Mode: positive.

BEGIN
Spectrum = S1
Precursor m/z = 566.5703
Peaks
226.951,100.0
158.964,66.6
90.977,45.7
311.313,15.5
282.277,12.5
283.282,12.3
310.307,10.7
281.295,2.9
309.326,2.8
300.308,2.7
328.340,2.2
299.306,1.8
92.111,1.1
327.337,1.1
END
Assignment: Best ion formula, uncertain: C36H73N2O2+. What was isolated is the M+1 isotope of that ion. tR 38.8 min.

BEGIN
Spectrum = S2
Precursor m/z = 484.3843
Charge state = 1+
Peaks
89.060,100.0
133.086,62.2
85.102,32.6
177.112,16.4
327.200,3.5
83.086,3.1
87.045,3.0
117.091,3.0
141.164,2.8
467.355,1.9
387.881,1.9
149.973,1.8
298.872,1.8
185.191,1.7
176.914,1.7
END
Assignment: Tentatively CCCCCCCCCCOCCOCCOCCOCCOCCOCCOCCO or a related isomer (C24H50O8, [M+NH4]+). (p = 0.53). tR 39.1 min.
Peak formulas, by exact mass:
  85.102 C6H13+
  89.060 C4H9O2+
  133.086 C6H13O3+
  177.112 C8H17O4+
Chance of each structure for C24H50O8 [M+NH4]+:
  CCCCCCCCCCOCCOCCOCCOCCOCCOCCOCCO (53%)
  other (47%)

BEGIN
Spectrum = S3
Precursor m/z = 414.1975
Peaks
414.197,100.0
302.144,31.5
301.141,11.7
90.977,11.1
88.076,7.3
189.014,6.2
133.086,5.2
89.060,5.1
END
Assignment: Small ions: 133.086 C6H13O3+, 89.060 C4H9O2+, 88.076 C4H10NO+. No formula scored well. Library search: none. tR 39.3 min.

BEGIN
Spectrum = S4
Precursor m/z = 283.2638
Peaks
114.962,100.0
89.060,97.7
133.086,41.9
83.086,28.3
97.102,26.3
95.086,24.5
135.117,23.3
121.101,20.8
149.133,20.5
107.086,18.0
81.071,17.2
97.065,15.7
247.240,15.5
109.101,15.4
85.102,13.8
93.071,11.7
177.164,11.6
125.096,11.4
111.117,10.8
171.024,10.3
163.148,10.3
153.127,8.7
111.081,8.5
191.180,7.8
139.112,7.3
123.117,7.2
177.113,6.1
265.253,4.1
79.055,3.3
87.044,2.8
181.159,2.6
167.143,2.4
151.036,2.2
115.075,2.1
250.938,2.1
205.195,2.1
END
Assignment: The ion is C18H35O2+. (p = 1.00). tR 39.7 min.
Peak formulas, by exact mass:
  81.071 C6H9+
  83.086 C6H11+
  85.102 C6H13+
  93.071 C7H9+
  95.086 C7H11+
  97.065 C6H9O+
  97.102 C7H13+
  107.086 C8H11+
  109.101 C8H13+
  111.081 C7H11O+
  111.117 C8H15+
  121.101 C9H13+
  123.117 C9H15+
  125.096 C8H13O+
  135.117 C10H15+
  139.112 C9H15O+
  149.133 C11H17+
  153.127 C10H17O+
  265.253 C18H33O+ (H2O lost)

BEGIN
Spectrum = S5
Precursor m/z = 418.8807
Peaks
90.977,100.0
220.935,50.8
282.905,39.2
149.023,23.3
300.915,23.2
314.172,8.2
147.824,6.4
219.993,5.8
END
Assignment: Likely inorganic or metal-containing ion. (p = 0.80). tR 39.9 min.

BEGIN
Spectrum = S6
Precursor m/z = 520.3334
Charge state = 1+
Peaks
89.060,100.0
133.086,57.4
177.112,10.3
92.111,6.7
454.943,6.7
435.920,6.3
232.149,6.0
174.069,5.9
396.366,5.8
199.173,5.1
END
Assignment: Small ions: 133.086 C6H13O3+, 89.060 C4H9O2+. No formula scored well. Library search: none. tR 41.9 min.

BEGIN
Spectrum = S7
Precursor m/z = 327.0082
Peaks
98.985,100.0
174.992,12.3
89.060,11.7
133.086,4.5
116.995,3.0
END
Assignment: The ion is C9H19Cl3O4P+. tR 42.2 min.

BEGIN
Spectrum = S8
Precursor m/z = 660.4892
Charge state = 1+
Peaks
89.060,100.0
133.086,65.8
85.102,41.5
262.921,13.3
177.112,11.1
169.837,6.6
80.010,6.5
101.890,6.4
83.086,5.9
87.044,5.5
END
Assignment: Tentatively CCCCCCCCCCOCCOCCOCCOCCOCCOCCOCCOCCOCCOCCOCCO or a related isomer (C32H66O12, [M+NH4]+). Likely class: Organooxygen compounds. (p = 0.52). tR 42.7 min.
Peak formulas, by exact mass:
  83.086 C6H11+
  85.102 C6H13+
  87.044 C4H7O2+
  89.060 C4H9O2+
  133.086 C6H13O3+
  177.112 C8H17O4+
Chance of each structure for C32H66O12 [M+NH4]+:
  CCCCCCCCCCOCCOCCOCCOCCOCCOCCOCCOCCOCCOCCOCCO (35%)
  other (65%)

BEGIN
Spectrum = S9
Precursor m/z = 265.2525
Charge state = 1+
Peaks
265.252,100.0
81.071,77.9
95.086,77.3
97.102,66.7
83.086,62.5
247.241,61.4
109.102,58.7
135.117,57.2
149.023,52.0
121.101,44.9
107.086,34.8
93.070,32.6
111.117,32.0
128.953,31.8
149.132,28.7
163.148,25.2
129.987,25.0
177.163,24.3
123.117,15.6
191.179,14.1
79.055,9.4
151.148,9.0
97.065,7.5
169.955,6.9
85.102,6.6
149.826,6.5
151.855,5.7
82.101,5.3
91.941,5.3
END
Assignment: Formula candidates: C18H33O+ (score 0.92, explains 55%). If C18H33O+: main product ions: 191.179 C14H23+, 163.148 C12H19+, 151.148 C11H19+, 149.132 C11H17+, 135.117 C10H15+, 123.117 C9H15+, 121.101 C9H13+, 111.117 C8H15+, 109.102 C8H13+, 107.086 C8H11+, 97.102 C7H13+, 97.065 C6H9O+, 95.086 C7H11+, 93.070 C7H9+, 85.102 C6H13+, 83.086 C6H11+, 81.071 C6H9+, 79.055 C6H7+. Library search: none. tR 43.0 min.

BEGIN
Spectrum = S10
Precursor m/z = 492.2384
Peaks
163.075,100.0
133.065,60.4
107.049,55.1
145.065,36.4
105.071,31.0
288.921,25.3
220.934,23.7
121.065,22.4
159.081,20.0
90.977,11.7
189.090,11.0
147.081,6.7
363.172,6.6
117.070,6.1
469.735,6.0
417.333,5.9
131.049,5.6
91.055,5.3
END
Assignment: C29H34NO6+; most likely C29H30O6 as [M+NH4]+. No structure assigned. (p = 0.98). tR 43.4 min.
Peak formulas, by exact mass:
  91.055 C7H7+
  105.071 C8H9+
  107.049 C7H7O+
  117.070 C9H9+
  121.065 C8H9O+
  131.049 C9H7O+
  133.065 C9H9O+
  145.065 C10H9O+
  147.081 C10H11O+
  159.081 C11H11O+
  163.075 C10H11O2+
Chance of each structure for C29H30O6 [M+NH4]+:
  c1ccc(OCC2CO2)c(Cc2cccc(Cc3ccccc3OCC3CO3)c2OCC2CO2)c1 (9%)
  CC(c1ccc(OCC2CO2)cc1)(c1ccc(OCC2CO2)cc1)c1ccc(OCC2CO2)cc1 (6%)
  c1cc(OCC2CO2)ccc1Cc1ccc(Cc2ccc(OCC3CO3)cc2)c(OCC2CO2)c1 (4%)
  other (81%)

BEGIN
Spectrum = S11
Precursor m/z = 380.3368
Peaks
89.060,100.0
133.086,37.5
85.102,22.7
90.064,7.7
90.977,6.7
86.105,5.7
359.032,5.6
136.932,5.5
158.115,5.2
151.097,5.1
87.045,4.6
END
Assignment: [M+NH4]+ of C20H42O5; probably 3,6,9,12-Tetraoxatetracosan-1-ol, CCCCCCCCCCCCOCCOCCOCCOCCO or a near isomer. Likely class: Organooxygen compounds. (p = 0.82). tR 43.7 min.
Peak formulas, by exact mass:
  85.102 C6H13+
  87.045 C4H7O2+
  151.097 C6H15O4+
Chance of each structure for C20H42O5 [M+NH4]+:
  3,6,9,12-Tetraoxatetracosan-1-ol, CCCCCCCCCCCCOCCOCCOCCOCCO (13%)
  other (87%)

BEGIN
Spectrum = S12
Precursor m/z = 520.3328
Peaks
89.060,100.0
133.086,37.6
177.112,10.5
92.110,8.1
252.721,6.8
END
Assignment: Likely undecaethylene glycol, OCCOCCOCCOCCOCCOCCOCCOCCOCCOCCOCCO (C22H46O12, [M+NH4]+). Likely class: Organooxygen compounds. (p = 0.88). tR 43.9 min.
Peak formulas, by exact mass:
  89.060 C4H9O2+ (piece *CCOCCO)
  133.086 C6H13O3+ (piece *CCOCCOCCO)
  177.112 C8H17O4+ (piece *CCOCCOCCOCCO)
Chance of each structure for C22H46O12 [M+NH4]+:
  undecaethylene glycol, OCCOCCOCCOCCOCCOCCOCCOCCOCCOCCOCCO (88%)
  other (12%)

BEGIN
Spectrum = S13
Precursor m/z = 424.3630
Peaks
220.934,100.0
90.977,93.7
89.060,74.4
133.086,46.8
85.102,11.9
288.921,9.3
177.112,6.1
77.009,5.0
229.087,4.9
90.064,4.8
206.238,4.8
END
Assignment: Best ion formula, uncertain: C22H50NO6+. Some main peaks are unassigned, so the spectrum may be mixed. tR 43.9 min.

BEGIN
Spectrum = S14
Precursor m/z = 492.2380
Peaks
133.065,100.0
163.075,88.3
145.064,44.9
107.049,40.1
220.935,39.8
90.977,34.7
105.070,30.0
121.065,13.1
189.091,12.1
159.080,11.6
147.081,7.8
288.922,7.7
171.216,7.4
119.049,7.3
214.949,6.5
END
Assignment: Small ions: 133.065 C9H9O+, 121.065 C8H9O+, 107.049 C7H7O+, 105.070 C8H9+. No formula scored well. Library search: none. tR 43.9 min.

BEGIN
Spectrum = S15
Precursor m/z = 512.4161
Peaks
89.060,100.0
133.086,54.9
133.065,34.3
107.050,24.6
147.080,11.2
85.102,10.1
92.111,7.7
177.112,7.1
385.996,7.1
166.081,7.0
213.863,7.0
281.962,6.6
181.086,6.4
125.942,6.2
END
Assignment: Best ion formula, uncertain: C26H58NO8+. This spectrum alone may not be enough to confirm it. (p = 0.68). tR 44.3 min.
Peak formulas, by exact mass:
  85.102 C6H13+
  89.060 C4H9O2+
  107.050 C7H7O+
  133.065 C9H9O+
  133.086 C6H13O3+
  147.080 C10H11O+
  181.086 C10H13O3+
Chance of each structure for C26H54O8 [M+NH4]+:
  Dodecylheptaglycol, CCCCCCCCCCCCOCCOCCOCCOCCOCCOCCOCCO (45%)
  other (55%)

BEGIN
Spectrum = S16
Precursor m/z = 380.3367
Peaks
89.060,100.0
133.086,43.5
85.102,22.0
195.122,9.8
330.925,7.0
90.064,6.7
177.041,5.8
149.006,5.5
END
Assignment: [M+NH4]+ of C20H42O5; probably 3,6,9,12-Tetraoxatetracosan-1-ol, CCCCCCCCCCCCOCCOCCOCCOCCO or a near isomer. (p = 0.85). tR 44.7 min.
Peak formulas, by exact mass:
  85.102 C6H13+
Chance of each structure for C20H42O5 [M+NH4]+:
  3,6,9,12-Tetraoxatetracosan-1-ol, CCCCCCCCCCCCOCCOCCOCCOCCO (13%)
  other (87%)

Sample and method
Sample origin: Homo sapiens
Mass spectrometer: Exactive (Thermo Scientific)
This injection: extract: chloroform/methanol; strain: HepG2; treatment: palmitate; material: hepatoma cells
Data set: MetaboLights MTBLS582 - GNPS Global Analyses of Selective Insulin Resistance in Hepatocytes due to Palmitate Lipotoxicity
Keywords: Homo sapiens
MassIVE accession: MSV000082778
